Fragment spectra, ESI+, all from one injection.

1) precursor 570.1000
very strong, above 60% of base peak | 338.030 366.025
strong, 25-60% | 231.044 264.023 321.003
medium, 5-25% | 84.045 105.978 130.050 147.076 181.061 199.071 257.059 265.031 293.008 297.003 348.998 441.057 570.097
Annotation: Losses from the precursor: C5H7NO3 to 441.057. Ranked ion formulas (unconfirmed): C17H26N5O13P2+ (score 0.56, explains 97%). Top candidate: [M+H]+ of C17H25N5O13P2. Under C17H26N5O13P2+: main product ions: 441.057 C12H19N4O10P2+, 366.025 C10H14N3O8P2+, 348.998 C10H11N2O8P2+, 321.003 C9H11N2O7P2+, 264.023 C3H11N3O9P+, 199.071 C8H11N2O4+, 181.061 C8H9N2O3+, 147.076 C5H11N2O3+, 130.050 C5H8NO3+, 105.978 CNO5+, 84.045 C4H6NO+. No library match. Elutes at 2.5 min.

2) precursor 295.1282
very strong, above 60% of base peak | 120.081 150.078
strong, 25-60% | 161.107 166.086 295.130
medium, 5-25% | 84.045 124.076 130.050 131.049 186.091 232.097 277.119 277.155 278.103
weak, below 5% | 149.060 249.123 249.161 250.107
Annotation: [M+H]+ of C14H18N2O5, probably Glutamylphenylalanine, NC(CCC(=O)NC(Cc1ccccc1)C(=O)O)C(=O)O. Elutes at 3.0 min.
Peak formulas, by exact mass: 84.045: C4H6NO+; 120.081: C8H10N+ phenylalanine immonium; 124.076: C7H10NO+; 130.050: C5H8NO3+ (piece *C(=O)CCC(N)C(=O)O); 131.049: C9H7O+; 149.060: C9H9O2+ (piece *C(Cc1ccccc1)C(=O)O); 161.107: C10H13N2+; 166.086: C9H12NO2+ (piece *NC(Cc1ccccc1)C(=O)O); 186.091: C12H12NO+; 232.097: C13H14NO3+ (CH5NO2 lost); 249.123: C13H17N2O3+ (CH2O2 lost); 250.107: C13H16NO4+ (CH3NO lost); 277.119: C14H17N2O4+ (H2O lost); 278.103: C14H16NO5+ (NH3 lost); 295.130: C14H19N2O5+ (precursor)
Possible structures for C14H18N2O5 [M+H]+ (probability): Glutamylphenylalanine, NC(CCC(=O)NC(Cc1ccccc1)C(=O)O)C(=O)O (0.76); not listed (0.24)

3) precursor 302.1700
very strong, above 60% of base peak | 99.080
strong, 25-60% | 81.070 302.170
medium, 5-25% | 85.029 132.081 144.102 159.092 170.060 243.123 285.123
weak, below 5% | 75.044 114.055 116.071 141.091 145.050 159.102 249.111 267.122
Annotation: Low-mass fragments fit 159.092 C10H11N2+, 144.102 C7H14NO2+, 132.081 C9H10N+, 99.080 C6H11O+, 85.029 C4H5O2+, 81.070 C6H9+. Commonly read as 159.092 (tryptophan immonium), though other structures fit. Formula: undetermined. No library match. Elutes at 3.9 min.

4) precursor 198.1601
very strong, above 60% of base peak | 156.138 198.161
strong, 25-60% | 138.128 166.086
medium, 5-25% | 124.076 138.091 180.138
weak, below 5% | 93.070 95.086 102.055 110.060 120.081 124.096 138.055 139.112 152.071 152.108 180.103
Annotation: Ion C10H20N3O+, likely [M+H]+ of C10H19N3O; structure open. Elutes at 4.4 min.
Peak formulas, by exact mass: 95.086: C7H11+; 110.060: C6H8NO+ (C4H12N2 lost); 124.076: C7H10NO+ (C3H10N2 lost); 138.091: C8H12NO+ (C2H8N2 lost); 138.128: C9H16N+ (CH4N2O lost); 139.112: C9H15O+ (CH5N3 lost); 156.138: C9H18NO+ (CH2N2 lost); 198.161: C10H20N3O+ (precursor)

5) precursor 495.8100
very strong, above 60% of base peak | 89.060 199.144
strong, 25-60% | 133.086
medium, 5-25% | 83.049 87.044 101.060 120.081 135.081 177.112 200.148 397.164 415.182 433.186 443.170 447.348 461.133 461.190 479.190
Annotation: Low-mass fragments fit 135.081 C9H11O+, 133.086 C6H13O3+, 120.081 C8H10N+, 101.060 C5H9O2+, 89.060 C4H9O2+, 87.044 C4H7O2+, 83.049 C5H7O+. Commonly read as 133.086 (polyethylene glycol unit), 89.060 (polyethylene glycol unit), though other structures fit. Formula: undetermined. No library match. Elutes at 5.3 min.

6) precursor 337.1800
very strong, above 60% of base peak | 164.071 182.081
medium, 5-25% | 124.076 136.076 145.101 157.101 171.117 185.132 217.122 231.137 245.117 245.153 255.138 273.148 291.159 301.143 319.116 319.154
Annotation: Low-mass fragments fit 171.117 C13H15+, 157.101 C12H13+, 145.101 C11H13+, 136.076 C8H10NO+, 124.076 C7H10NO+. Formula: undetermined. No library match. Elutes at 5.4 min.

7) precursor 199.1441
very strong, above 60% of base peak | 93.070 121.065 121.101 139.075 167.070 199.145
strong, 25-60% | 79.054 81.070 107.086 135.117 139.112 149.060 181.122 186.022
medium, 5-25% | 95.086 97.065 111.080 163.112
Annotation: Tentative composition C10H19N2O2+. Elutes at 5.4 min.
Peak formulas, by exact mass: 79.054: C6H7+; 81.070: C6H9+; 93.070: C7H9+; 95.086: C7H11+; 97.065: C6H9O+; 107.086: C8H11+ (C2H8N2O2 lost); 111.080: C7H11O+ (C3H8N2O lost); 121.065: C8H9O+ (C2H10N2O lost); 121.101: C9H13+ (CH6N2O2 lost); 139.075: C8H11O2+ (C2H8N2 lost); 139.112: C9H15O+ (CH4N2O lost); 199.145: C10H19N2O2+ (precursor)

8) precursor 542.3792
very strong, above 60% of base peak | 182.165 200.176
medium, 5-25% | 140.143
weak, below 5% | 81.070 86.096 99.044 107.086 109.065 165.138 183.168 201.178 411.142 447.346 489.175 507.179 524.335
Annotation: Low-mass fragments fit 140.143 C9H18N+. Ranked ion formulas (unconfirmed): C28H52N3O7+ (score 0.13, explains 81%). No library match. Elutes at 5.5 min.

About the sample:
Source given for the study: environmental samples
Instrument: Q Exactive
Sample: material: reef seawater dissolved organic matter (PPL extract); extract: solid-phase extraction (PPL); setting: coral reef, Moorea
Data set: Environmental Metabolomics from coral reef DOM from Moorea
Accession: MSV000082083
